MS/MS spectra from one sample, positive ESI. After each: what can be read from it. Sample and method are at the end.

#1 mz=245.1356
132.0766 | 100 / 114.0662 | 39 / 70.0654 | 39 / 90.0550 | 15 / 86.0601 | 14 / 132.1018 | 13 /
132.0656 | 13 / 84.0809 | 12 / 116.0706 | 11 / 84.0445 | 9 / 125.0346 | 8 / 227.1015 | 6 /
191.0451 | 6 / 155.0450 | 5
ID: Fragments with one fitting formula: 114.0662 C4H8N3O+, 86.0601 C4H8NO+, 84.0809 C5H10N+, 84.0445 C4H6NO+, 70.0654 C4H8N+. Formula candidates: C8H17N6O3+ (91% of fragment height). Observed at 0.3 min.

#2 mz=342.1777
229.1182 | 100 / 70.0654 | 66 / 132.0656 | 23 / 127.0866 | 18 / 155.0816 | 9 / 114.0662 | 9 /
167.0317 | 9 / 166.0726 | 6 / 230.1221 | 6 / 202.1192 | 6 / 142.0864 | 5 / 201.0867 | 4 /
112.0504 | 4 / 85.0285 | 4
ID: Tentative composition C14H24N5O5+. (p = 0.57). Observed at 0.3 min.
Peak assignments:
- 229.1182 = C10H17N2O4+
- 202.1192 = C8H16N3O3+
- 201.0867 = C8H13N2O4+
- 166.0726 = C6H8N5O+
- 155.0816 = C7H11N2O2+
- 142.0864 = C7H12NO2+
- 132.0656 = C5H10NO3+
- 127.0866 = C6H11N2O+
- 114.0662 = C4H8N3O+
- 112.0504 = C4H6N3O+
- 85.0285 = C4H5O2+
- 70.0654 = C4H8N+

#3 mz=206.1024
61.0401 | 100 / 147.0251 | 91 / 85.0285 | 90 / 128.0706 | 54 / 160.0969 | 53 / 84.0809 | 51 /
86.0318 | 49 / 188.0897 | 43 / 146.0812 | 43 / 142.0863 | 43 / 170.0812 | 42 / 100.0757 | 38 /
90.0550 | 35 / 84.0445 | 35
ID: Ion C8H16NO5+, likely [M+H]+ of C8H15NO5; structure open. (p = 0.76). Observed at 0.3 min.
Peak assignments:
- 170.0812 = C8H12NO3+ loss of 2 H2O
- 160.0969 = C7H14NO3+ loss of CH2O2
- 146.0812 = C6H12NO3+ loss of C2H4O2
- 142.0863 = C7H12NO2+ loss of CH2O2 + H2O
- 128.0706 = C6H10NO2+ loss of C2H6O3
- 100.0757 = C5H10NO+
- 90.0550 = C3H8NO2+
- 85.0285 = C4H5O2+
- 84.0809 = C5H10N+
- 84.0445 = C4H6NO+

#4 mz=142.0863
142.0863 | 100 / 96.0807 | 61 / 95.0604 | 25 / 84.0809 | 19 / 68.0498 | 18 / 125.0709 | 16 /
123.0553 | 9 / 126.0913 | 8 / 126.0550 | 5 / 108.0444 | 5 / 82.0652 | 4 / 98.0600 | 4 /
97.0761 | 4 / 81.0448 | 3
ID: Ion C7H12NO2+, likely [M+H]+ of C7H11NO2; structure open. Class: Carboxylic acids and derivatives. (p = 0.70). Observed at 0.3 min.
Peak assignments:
- 142.0863 = C7H12NO2+ (precursor)
- 126.0550 = C6H8NO2+ loss of CH4
- 108.0444 = C6H6NO+ loss of CH6O
- 98.0600 = C5H8NO+ loss of C2H4O
- 96.0807 = C6H10N+ loss of CH2O2
- 84.0809 = C5H10N+ loss of C2H2O2
- 82.0652 = C5H8N+ loss of C2H4O2
- 68.0498 = C4H6N+ loss of C3H6O2

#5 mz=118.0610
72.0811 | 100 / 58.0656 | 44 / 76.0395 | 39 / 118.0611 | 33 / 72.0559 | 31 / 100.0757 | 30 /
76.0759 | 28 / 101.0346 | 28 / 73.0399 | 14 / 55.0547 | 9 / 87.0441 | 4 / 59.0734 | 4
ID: Tentative composition C3H8N3O2+. The call may need more than this one scan. Observed at 0.3 min.

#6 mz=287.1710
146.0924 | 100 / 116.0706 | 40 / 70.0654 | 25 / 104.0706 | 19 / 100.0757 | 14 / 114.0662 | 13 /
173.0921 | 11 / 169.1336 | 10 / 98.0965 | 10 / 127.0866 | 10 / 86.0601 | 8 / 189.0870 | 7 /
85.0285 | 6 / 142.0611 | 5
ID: Formula candidates: C12H23N4O4+ (100% of fragment height). If right, neutral C12H22N4O4, [M+H]+. If C12H23N4O4+: fragment formulas: 189.0870 C7H13N2O4+, 173.0921 C7H13N2O3+, 169.1336 C9H17N2O+, 146.0924 C5H12N3O2+, 142.0611 C5H8N3O2+, 127.0866 C6H11N2O+, 116.0706 C5H10NO2+, 114.0662 C4H8N3O+, 104.0706 C4H10NO2+, 100.0757 C5H10NO+, 98.0965 C6H12N+, 86.0601 C4H8NO+, 85.0285 C4H5O2+, 70.0654 C4H8N+. Observed at 0.4 min.

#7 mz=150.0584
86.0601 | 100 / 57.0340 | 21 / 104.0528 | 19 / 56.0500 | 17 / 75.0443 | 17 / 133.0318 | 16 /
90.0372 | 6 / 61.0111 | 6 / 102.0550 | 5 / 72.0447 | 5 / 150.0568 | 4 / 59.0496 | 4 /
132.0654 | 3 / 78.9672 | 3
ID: [M+H]+ of C5H11NO2S; best candidate, uncertain: Methionine, CSCCC(N)C(=O)O. (p = 0.54). Observed at 0.4 min.
Structure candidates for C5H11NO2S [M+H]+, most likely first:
- Methionine, CSCCC(N)C(=O)O (0.54)
- none of these (0.46)
Peak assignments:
- 150.0568 = C5H12NO2S+ (precursor)
- 133.0318 = C5H9O2S+ loss of NH3
- 104.0528 = C4H10NS+ loss of CH2O2
- 102.0550 = C4H8NO2+ loss of CH4S
- 90.0372 = C3H8NS+ loss of C2H4O2
- 86.0601 = C4H8NO+ loss of CH4OS
- 75.0443 = C3H7O2+ loss of C2H5NS
- 72.0447 = C3H6NO+ loss of C2H6OS
- 61.0111 = C2H5S+ loss of C3H7NO2
- 57.0340 = C3H5O+ loss of C2H7NOS
- 56.0500 = C3H6N+ loss of C2H6O2S

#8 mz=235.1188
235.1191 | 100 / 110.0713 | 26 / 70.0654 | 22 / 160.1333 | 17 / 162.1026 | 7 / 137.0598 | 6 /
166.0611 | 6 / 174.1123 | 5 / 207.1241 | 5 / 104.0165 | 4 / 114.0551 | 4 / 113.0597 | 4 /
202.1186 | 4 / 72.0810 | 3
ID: Likely Cyclo(his-pro), O=C1C(Cc2cnc[nH]2)N=C(O)C2CCCN12 (C11H14N4O2, [M+H]+). Class: Carboxylic acids and derivatives. (p = 0.80). Observed at 0.4 min.
Structure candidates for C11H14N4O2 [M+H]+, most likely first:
- Cyclo(his-pro), O=C1C(Cc2cnc[nH]2)N=C(O)C2CCCN12 (0.80)
- none of these (0.20)
Peak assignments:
- 235.1191 = C11H15N4O2+ (precursor)
- 207.1241 = C10H15N4O+ loss of CO
- 166.0611 = C7H8N3O2+ loss of C4H7N
- 162.1026 = C9H12N3+ loss of C2H3NO2
- 137.0598 = C8H9O2+ loss of C3H6N4
- 114.0551 = C5H8NO2+
- 113.0597 = C6H9O2+
- 110.0713 = C5H8N3+ histidine immonium
- 72.0810 = C4H10N+
- 70.0654 = C4H8N+ pyrrolinium (proline/pyrrolidine immonium)

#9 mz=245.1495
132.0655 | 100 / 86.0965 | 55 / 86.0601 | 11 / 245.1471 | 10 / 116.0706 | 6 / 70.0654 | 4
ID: [M+H]+ of C11H20N2O4; a weak lead is CC(C)CC(N)C(=O)N1CC(O)CC1C(=O)O or something close to it. Class: Carboxylic acids and derivatives. (p = 0.70). Observed at 0.4 min.
Structure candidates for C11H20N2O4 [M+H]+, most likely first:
- CC(C)CC(N)C(=O)N1CC(O)CC1C(=O)O (0.70)
- isoleucyl-hydroxyproline, CCC(C)C(N)C(=O)N1CC(O)CC1C(=O)O (0.13)
- none of these (0.17)
Peak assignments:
- 245.1471 = C11H21N2O4+ (precursor)
- 132.0655 = C5H10NO3+
- 116.0706 = C5H10NO2+
- 86.0965 = C5H12N+
- 86.0601 = C4H8NO+
- 70.0654 = C4H8N+

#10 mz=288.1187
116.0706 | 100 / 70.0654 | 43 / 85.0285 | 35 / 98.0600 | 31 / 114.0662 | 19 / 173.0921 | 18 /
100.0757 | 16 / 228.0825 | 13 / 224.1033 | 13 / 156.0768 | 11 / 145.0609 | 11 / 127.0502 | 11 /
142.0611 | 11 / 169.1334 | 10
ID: [M+H]+ of C11H17N3O6; a weak lead is Asp-Gly-Pro, NC(CC(=O)O)C(=O)NCC(=O)N1CCCC1C(=O)O or something close to it. (p = 0.51). Observed at 0.4 min.
Structure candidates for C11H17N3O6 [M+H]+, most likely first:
- Asp-Gly-Pro, NC(CC(=O)O)C(=O)NCC(=O)N1CCCC1C(=O)O (0.41)
- none of these (0.59)
Peak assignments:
- 224.1033 = C10H14N3O3+ loss of CH2O2 + H2O
- 173.0921 = C7H13N2O3+
- 169.1334 = C9H17N2O+
- 156.0768 = C6H10N3O2+
- 145.0609 = C5H9N2O3+
- 142.0611 = C5H8N3O2+
- 127.0502 = C5H7N2O2+
- 116.0706 = C5H10NO2+
- 114.0662 = C4H8N3O+
- 100.0757 = C5H10NO+
- 98.0600 = C5H8NO+
- 85.0285 = C4H5O2+
- 70.0654 = C4H8N+

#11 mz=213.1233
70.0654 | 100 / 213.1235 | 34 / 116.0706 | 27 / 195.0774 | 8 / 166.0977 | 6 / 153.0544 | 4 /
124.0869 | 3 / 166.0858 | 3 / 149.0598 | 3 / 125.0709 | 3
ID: [M+H]+ of C10H16N2O3; probably Pro-Pro, O=C(O)C1CCCN1C(=O)C1CCCN1 or a near isomer. Class: Carboxylic acids and derivatives. (p = 0.72). Observed at 0.4 min.
Structure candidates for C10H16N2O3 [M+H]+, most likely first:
- Pro-Pro, O=C(O)C1CCCN1C(=O)C1CCCN1 (0.72)
- none of these (0.28)
Peak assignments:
- 213.1235 = C10H17N2O3+ (precursor)
- 116.0706 = C5H10NO2+ loss of C5H7NO
- 70.0654 = C4H8N+

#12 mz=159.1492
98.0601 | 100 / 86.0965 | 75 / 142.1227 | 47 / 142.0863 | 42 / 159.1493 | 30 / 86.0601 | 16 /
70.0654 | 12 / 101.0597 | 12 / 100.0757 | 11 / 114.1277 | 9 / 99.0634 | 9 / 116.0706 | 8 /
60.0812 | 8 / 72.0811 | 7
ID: Ion C8H19N2O+, likely [M+H]+ of C8H18N2O; structure open. (p = 0.80). Observed at 0.4 min.
Structure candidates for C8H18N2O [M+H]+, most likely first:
- C3:0 Cadaverine, CCC(=O)NCCCCCN (0.22)
- none of these (0.78)
Peak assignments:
- 159.1493 = C8H19N2O+ (precursor)
- 142.1227 = C8H16NO+ loss of NH3
- 114.1277 = C7H16N+ loss of CH3NO
- 100.0757 = C5H10NO+ loss of C3H9N
- 86.0965 = C5H12N+ loss of C3H7NO
- 86.0601 = C4H8NO+ loss of C4H11N
- 72.0811 = C4H10N+ loss of C4H9NO
- 70.0654 = C4H8N+ loss of C4H11NO
- 60.0812 = C3H10N+ loss of C5H9NO

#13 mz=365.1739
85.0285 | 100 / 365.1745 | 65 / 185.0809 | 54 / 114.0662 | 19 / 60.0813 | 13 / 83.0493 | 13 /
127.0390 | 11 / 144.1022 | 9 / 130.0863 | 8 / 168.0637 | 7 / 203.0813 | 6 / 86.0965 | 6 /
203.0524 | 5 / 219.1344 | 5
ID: Tentative composition C15H29N2O6S+. This scan alone may not settle the call. (p = 0.73). Observed at 0.4 min.
Peak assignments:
- 365.1745 = C15H29N2O6S+ (precursor)
- 219.1344 = C9H19N2O4+
- 203.0524 = C12H11OS+
- 185.0809 = C9H13O4+
- 144.1022 = C7H14NO2+
- 130.0863 = C6H12NO2+
- 127.0390 = C6H7O3+
- 86.0965 = C5H12N+
- 85.0285 = C4H5O2+
- 83.0493 = C5H7O+
- 60.0813 = C3H10N+

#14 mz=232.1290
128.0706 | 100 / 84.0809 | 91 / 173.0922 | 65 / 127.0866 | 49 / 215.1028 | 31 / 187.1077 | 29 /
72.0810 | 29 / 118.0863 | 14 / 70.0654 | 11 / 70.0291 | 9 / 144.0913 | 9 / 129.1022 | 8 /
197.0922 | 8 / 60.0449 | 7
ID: [M+H]+ of C9H17N3O4; best candidate, uncertain: N-acetylhomocitrulline, CC(=O)NC(CCCCNC(N)=O)C(=O)O. (p = 0.57). Observed at 0.4 min.
Structure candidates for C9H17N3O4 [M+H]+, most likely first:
- N-acetylhomocitrulline, CC(=O)NC(CCCCNC(N)=O)C(=O)O (0.57)
- 6-acetamido-2-(carbamoylamino)hexanoic acid, CC(=O)NCCCCC(NC(N)=O)C(=O)O (0.04)
- none of these (0.39)
Peak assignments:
- 215.1028 = C9H15N2O4+ loss of NH3
- 197.0922 = C9H13N2O3+ loss of H2O + NH3
- 187.1077 = C8H15N2O3+ loss of CH3NO
- 173.0922 = C7H13N2O3+ loss of C2H5NO
- 129.1022 = C6H13N2O+
- 128.0706 = C6H10NO2+
- 127.0866 = C6H11N2O+
- 118.0863 = C5H12NO2+
- 84.0809 = C5H10N+
- 72.0810 = C4H10N+
- 70.0654 = C4H8N+
- 70.0291 = C3H4NO+
- 60.0449 = C2H6NO+

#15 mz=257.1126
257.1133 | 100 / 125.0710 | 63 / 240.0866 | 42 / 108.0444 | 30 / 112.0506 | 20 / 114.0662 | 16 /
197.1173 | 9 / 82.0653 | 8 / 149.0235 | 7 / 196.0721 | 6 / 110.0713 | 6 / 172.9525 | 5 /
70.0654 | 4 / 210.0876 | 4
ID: Ion C11H17N2O5+, likely [M+H]+ of C11H16N2O5; structure open. (p = 0.79). Observed at 0.4 min.
Structure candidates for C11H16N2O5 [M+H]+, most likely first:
- 1-(beta-Ribofuranosyl)-1,4-dihydronicotinamide, NC(=O)C1=CN(C2OC(CO)C(O)C2O)C=CC1 (0.45)
- none of these (0.55)
Peak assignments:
- 257.1133 = C11H17N2O5+ (precursor)
- 240.0866 = C11H14NO5+ loss of NH3
- 149.0235 = C8H5O3+
- 125.0710 = C6H9N2O+
- 108.0444 = C6H6NO+
- 82.0653 = C5H8N+
- 70.0654 = C4H8N+

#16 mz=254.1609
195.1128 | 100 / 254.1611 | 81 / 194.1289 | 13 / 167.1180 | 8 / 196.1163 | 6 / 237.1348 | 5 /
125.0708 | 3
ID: [M+H]+ of C11H19N5O2; a weak lead is Verpacamide A, NC(N)=NCCCC1NC(=O)C2CCCN2C1=O or something close to it. Class: Carboxylic acids and derivatives. (p = 0.60). Observed at 0.4 min.
Structure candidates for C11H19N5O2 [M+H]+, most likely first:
- Verpacamide A, NC(N)=NCCCC1NC(=O)C2CCCN2C1=O (0.60)
- none of these (0.40)
Peak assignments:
- 254.1611 = C11H20N5O2+ (precursor)
- 237.1348 = C11H17N4O2+ loss of NH3
- 195.1128 = C10H15N2O2+ loss of CH5N3
- 194.1289 = C10H16N3O+ loss of CH4N2O
- 167.1180 = C9H15N2O+ loss of C2H5N3O

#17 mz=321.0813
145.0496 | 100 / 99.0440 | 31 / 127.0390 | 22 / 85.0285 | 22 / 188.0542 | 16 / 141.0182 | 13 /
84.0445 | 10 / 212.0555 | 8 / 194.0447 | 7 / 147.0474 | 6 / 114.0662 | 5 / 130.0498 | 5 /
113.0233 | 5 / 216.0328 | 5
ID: Tentative composition C12H17O10+. (p = 0.63). Observed at 0.4 min.
Peak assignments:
- 145.0496 = C6H9O4+
- 141.0182 = C6H5O4+
- 127.0390 = C6H7O3+
- 113.0233 = C5H5O3+
- 99.0440 = C5H7O2+
- 85.0285 = C4H5O2+

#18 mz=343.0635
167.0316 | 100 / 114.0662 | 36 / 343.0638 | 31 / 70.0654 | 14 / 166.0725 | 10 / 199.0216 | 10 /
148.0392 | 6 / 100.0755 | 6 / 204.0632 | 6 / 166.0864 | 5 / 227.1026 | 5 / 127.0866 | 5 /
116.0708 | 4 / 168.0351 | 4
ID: Neutral losses: C6H8O6 to 167.0316. Fragments with one fitting formula: 114.0662 C4H8N3O+, 100.0755 C5H10NO+, 70.0654 C4H8N+. Observed at 0.4 min.

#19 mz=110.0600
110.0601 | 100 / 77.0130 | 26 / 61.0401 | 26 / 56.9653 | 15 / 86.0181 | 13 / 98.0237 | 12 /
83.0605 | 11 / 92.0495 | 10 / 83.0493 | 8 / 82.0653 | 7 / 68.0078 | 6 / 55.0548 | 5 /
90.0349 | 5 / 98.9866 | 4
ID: Tentative composition C6H8NO+. Observed at 0.4 min.

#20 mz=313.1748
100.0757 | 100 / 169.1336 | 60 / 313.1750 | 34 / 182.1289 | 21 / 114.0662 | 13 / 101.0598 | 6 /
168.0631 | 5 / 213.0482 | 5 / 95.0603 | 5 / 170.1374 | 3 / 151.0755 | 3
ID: Formula candidates: C15H25N2O5+ (59% of fragment height). If right, neutral C15H24N2O5, [M+H]+. If C15H25N2O5+: fragments: 169.1336 C9H17N2O+, 101.0598 C5H9O2+, 100.0757 C5H10NO+, 95.0603 C5H7N2+. Observed at 0.4 min.

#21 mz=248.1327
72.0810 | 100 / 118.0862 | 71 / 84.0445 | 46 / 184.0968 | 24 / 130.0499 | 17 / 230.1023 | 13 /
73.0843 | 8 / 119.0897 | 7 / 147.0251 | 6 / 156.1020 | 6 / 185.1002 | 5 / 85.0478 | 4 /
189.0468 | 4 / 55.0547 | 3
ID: Fragments with one fitting formula: 156.1020 C8H14NO2+, 130.0499 C5H8NO3+, 118.0862 C5H12NO2+, 84.0445 C4H6NO+, 72.0810 C4H10N+. Observed at 0.4 min.

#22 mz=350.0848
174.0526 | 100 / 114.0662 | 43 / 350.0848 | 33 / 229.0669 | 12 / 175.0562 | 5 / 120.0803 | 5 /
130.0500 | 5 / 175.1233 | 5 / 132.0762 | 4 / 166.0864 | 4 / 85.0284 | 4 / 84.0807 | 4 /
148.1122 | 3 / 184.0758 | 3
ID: Neutral losses: C6H8O6 to 174.0526. Fragments with one fitting formula: 114.0662 C4H8N3O+. Observed at 0.5 min.

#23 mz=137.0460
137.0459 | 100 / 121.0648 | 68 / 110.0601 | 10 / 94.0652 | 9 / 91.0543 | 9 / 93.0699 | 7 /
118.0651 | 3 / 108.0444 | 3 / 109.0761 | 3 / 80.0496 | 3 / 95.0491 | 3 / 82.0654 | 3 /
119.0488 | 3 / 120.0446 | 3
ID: Tentative composition C5H5N4O+. Observed at 0.5 min.

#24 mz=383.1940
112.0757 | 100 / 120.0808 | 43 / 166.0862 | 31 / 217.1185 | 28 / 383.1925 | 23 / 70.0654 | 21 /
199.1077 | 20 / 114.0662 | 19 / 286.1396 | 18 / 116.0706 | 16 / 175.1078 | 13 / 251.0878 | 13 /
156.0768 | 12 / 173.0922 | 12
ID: Fragments with one fitting formula: 173.0922 C7H13N2O3+, 156.0768 C6H10N3O2+, 120.0808 C8H10N+, 116.0706 C5H10NO2+, 114.0662 C4H8N3O+, 112.0757 C6H10NO+, 70.0654 C4H8N+. Observed at 0.5 min.

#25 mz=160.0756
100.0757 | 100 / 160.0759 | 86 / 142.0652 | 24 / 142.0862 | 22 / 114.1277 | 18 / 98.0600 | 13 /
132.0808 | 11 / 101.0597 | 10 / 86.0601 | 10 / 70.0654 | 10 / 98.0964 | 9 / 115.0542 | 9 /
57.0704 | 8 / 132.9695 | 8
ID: Ion C10H10NO+, likely [M+H]+ of C10H9NO; structure open. Observed at 0.5 min.

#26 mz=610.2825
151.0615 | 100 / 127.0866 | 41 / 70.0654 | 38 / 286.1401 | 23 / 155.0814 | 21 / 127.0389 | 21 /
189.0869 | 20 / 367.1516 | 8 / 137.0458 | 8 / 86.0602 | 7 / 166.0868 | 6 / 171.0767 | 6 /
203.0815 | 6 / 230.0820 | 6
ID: Fragments with one fitting formula: 171.0767 C7H11N2O3+, 166.0868 C9H12NO2+, 155.0814 C7H11N2O2+, 151.0615 C6H7N4O+, 137.0458 C5H5N4O+, 127.0866 C6H11N2O+, 127.0389 C6H7O3+, 86.0602 C4H8NO+, 70.0654 C4H8N+. Observed at 0.5 min.

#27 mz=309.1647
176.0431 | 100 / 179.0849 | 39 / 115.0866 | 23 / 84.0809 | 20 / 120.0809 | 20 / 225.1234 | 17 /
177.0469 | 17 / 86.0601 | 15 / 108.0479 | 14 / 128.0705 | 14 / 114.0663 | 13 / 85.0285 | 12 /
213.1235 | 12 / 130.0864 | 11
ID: Tentative composition C12H25N2O7+. This scan alone may not settle the call. (p = 0.58). Observed at 0.5 min.
Structure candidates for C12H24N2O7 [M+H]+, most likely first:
- fructosyl-lysine, NC(CCCCNCC(=O)C(O)C(O)C(O)CO)C(=O)O (0.38)
- none of these (0.62)
Peak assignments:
- 225.1234 = C11H17N2O3+ loss of CH8O4
- 213.1235 = C10H17N2O3+ loss of C2H8O4
- 130.0864 = C6H12NO2+
- 128.0705 = C6H10NO2+
- 120.0809 = C8H10N+
- 115.0866 = C5H11N2O+
- 86.0601 = C4H8NO+
- 85.0285 = C4H5O2+
- 84.0809 = C5H10N+

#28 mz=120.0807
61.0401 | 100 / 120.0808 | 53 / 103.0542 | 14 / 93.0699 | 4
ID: The ion is C8H10N+. Some main peaks are unassigned, so the spectrum may be mixed. Observed at 0.5 min.

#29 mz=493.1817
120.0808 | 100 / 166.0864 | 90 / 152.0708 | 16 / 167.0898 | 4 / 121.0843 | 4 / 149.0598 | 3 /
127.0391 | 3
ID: Fragments with one fitting formula: 152.0708 C8H10NO2+, 120.0808 C8H10N+. Observed at 0.5 min.

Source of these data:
Source: Homo sapiens
Instrument: Q Exactive
Study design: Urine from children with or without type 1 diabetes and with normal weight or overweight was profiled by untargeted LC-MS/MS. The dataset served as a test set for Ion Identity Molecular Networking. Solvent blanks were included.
Run details: material: urine; method: C18 RP-UHPLC, positive mode, Q Exactive; clinical group: no diabetes, overweight
Project: IIN - Seed Urine Data
Repository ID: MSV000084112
